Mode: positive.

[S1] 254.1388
60.0812 (53, C3H10N+), 70.0654 (17, C4H8N+), 72.0810 (17, C4H10N+), 84.0808 (15, C5H10N+), 120.0808 (28, C8H10N+), 136.0757 (15, C8H10NO+), 137.0457 (100), 149.0597 (54, C9H9O2+), 153.0545 (59, C8H9O3+), 165.0549 (14, C9H9O3+ (C4H11NO lost)), 182.0807 (17, C9H12NO3+ (C4H8O lost)), 195.0649 (59, C10H11O4+ (C3H9N lost)), 236.1282 (16, C13H18NO3+ (H2O lost)), 254.1383 (33, precursor)
Assignment: The ion is C13H20NO4+. Class: Carboxylic acids and derivatives. Estimated probability 0.99. Eluted at 30 s.

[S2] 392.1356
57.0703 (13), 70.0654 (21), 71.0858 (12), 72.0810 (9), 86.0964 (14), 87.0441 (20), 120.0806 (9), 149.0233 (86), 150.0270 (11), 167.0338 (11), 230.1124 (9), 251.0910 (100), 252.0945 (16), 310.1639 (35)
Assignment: Small ions: 120.0806 C8H10N+, 87.0441 C4H7O2+, 86.0964 C5H12N+, 72.0810 C4H10N+, 71.0858 C5H11+, 70.0654 C4H8N+, 57.0703 C4H9+. No confident formula. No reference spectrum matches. Eluted at 31 s.

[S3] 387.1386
70.0654 (28, C4H8N+), 72.0810 (25, C4H10N+), 84.0443 (15, C4H6NO+), 84.0808 (20, C5H10N+), 86.0965 (25, C5H12N+), 120.0807 (100, C8H10N+), 126.0547 (16, C6H8NO2+), 129.1020 (18, C6H13N2O+), 138.0547 (25, C7H8NO2+), 166.0861 (99, C9H12NO2+), 187.1075 (10, C8H15N2O3+), 316.0990 (14), 356.0956 (16, C15H18NO9+ (CH5N lost)), 387.1350 (23, precursor)
Assignment: Best ion formula, uncertain: C16H23N2O9+. The call may need more than this one scan. Estimated probability 0.55. Eluted at 31 s.

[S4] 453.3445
96.0808 (5, C6H10N+), 114.0911 (3), 209.1647 (14, C12H21N2O+), 227.1753 (100, C12H23N2O2+), 228.1787 (13)
Assignment: Best ion formula, uncertain: C24H45N4O4+. Estimated probability 0.74. Eluted at 58 s.

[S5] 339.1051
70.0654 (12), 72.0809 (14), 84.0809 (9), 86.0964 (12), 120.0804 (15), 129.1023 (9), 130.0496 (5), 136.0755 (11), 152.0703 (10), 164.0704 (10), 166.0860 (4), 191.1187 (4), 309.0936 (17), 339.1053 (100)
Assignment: Mass differences fit CH2O to 309.0936. Small ions: 130.0496 C5H8NO3+, 120.0804 C8H10N+, 86.0964 C5H12N+, 84.0809 C5H10N+, 72.0809 C4H10N+, 70.0654 C4H8N+. Tentative formulas, best first: C10H20N4O7P+ (score 0.08, explains 97%). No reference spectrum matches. Eluted at 86 s.

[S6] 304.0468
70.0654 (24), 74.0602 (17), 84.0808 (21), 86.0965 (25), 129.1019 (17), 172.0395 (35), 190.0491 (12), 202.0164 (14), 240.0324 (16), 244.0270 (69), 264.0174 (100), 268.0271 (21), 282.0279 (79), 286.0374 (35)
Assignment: Mass differences fit H2O to 286.0374, 2 H2O to 268.0271, C2H4O2 to 244.0270, CH2O2 + H2O to 240.0324. Small ions: 86.0965 C5H12N+, 84.0808 C5H10N+, 74.0602 C3H8NO+, 70.0654 C4H8N+. No confident formula. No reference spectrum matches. Eluted at 99 s.

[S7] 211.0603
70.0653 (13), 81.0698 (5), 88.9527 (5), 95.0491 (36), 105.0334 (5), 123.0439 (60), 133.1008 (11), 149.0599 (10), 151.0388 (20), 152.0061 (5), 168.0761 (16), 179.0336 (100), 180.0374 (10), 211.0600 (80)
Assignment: Mass differences fit CH4O to 179.0336, C2H4O2 to 151.0388. No confident formula. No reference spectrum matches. Eluted at 108 s.

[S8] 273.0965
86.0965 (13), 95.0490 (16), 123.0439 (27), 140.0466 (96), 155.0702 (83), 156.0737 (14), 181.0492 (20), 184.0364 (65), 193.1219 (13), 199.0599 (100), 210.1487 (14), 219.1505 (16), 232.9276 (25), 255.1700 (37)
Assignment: Small ions: 86.0965 C5H12N+. No confident formula. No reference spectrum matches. Eluted at 118 s.

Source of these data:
Sample origin: Mus musculus
Acquired on: Q Exactive
This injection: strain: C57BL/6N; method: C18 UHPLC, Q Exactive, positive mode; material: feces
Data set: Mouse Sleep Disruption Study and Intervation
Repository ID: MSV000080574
